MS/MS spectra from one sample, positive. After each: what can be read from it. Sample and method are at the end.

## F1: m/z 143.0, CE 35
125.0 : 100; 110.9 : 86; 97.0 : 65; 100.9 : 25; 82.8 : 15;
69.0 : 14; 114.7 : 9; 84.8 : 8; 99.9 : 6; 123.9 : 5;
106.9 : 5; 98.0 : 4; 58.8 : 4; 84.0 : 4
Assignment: Tentative composition C5H7N2O3+. This spectrum alone may not be enough to confirm it. Eluted at 662 s.

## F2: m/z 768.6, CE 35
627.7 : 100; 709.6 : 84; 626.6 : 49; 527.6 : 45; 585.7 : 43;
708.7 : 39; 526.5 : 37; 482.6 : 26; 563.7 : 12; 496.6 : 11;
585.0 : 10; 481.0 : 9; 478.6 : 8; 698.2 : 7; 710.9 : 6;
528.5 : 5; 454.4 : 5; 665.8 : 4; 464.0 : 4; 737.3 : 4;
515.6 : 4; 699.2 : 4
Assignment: Tentative composition C44H83NO7P+. This spectrum alone may not be enough to confirm it. Eluted at 418 s.

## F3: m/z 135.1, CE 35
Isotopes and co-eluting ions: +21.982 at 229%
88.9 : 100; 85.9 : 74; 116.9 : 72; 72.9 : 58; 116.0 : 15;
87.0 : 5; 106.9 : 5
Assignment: Tentative composition C6H15O3+. This spectrum alone may not be enough to confirm it. Eluted at 1041 s.

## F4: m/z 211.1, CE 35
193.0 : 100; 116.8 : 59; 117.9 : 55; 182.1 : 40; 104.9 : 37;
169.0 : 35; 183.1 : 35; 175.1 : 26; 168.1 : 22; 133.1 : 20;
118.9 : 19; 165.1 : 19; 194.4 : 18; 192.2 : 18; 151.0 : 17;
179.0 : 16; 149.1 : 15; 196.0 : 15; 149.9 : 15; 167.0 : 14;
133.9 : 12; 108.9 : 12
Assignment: Tentative composition C10H15N2O3+. This spectrum alone may not be enough to confirm it. Eluted at 312 s.

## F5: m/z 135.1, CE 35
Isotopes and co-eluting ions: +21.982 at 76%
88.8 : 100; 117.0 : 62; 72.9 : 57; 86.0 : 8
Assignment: Tentative composition C6H15O3+. This spectrum alone may not be enough to confirm it. Eluted at 12 s.

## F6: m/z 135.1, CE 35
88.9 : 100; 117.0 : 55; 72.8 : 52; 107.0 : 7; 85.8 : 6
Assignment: Tentative composition C6H15O3+. This spectrum alone may not be enough to confirm it. Eluted at 193 s.

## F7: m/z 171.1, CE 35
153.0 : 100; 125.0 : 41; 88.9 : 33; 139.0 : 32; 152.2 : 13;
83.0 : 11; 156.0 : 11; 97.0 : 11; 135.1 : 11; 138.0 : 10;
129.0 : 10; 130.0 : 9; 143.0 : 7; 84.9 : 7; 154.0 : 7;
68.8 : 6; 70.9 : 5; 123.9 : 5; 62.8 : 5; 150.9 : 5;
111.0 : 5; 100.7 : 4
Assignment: Tentative composition C5H11N6O+. This spectrum alone may not be enough to confirm it. Eluted at 937 s.

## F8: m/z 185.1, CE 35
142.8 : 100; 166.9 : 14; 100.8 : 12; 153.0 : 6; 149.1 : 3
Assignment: Tentative composition C8H13N2O3+. This spectrum alone may not be enough to confirm it. Eluted at 644 s.

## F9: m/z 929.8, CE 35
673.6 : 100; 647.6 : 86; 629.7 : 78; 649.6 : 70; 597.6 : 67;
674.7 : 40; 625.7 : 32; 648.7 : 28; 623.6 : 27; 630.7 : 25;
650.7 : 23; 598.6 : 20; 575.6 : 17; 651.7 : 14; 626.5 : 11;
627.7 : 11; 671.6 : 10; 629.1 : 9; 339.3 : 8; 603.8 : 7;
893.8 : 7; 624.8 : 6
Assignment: Tentative composition C59H102NaO6+. Eluted at 701 s.

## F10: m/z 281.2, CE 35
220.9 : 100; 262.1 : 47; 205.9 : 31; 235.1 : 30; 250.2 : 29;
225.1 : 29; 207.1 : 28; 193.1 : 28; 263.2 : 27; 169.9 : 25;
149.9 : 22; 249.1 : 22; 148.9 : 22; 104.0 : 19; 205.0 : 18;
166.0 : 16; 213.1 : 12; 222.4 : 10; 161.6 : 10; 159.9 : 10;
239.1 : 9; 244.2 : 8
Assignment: Tentative composition C11H25N2O6+. This spectrum alone may not be enough to confirm it. Eluted at 71 s.

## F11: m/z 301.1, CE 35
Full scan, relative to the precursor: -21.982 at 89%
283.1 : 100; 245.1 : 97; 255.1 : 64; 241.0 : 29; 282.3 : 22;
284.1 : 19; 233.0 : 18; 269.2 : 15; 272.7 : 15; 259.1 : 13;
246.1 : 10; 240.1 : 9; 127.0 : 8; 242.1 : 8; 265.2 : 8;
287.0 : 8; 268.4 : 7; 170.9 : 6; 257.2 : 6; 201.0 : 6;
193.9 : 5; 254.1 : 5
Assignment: Tentative composition C16H22NaO4+. This spectrum alone may not be enough to confirm it. Eluted at 1103 s.

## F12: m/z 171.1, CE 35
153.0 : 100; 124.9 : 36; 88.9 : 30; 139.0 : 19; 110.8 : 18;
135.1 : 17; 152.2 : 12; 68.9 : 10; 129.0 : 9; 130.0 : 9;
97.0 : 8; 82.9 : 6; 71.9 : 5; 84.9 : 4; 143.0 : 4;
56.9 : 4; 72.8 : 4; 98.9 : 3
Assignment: Tentative composition C5H11N6O+. This spectrum alone may not be enough to confirm it. Eluted at 11 s.

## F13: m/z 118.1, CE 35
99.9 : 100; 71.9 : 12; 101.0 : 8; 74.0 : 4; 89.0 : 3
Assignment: Tentative composition C6H16NO+. This spectrum alone may not be enough to confirm it. Eluted at 1046 s.

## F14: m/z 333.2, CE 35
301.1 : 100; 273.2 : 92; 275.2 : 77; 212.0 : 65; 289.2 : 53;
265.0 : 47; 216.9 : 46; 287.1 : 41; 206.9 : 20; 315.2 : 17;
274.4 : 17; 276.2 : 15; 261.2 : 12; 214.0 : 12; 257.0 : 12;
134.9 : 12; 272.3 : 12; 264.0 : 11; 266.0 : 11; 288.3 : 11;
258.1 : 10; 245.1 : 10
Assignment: Tentative composition C12H25N6O5+. This spectrum alone may not be enough to confirm it. Eluted at 75 s.

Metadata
Acquired on: Thermo LTQ XL
Run type: pooled QC
This injection: chromatography: Reversed phase; Agilent Pursuit 5 C18 (150 x 2.1mm, 5um); material: Blood (plasma)
Dataset: Development of Novel Pancreatic Cancer Diagnostic Biomarkers via Lipidomic Profiling - Untargeted metabolomics in mice plasma
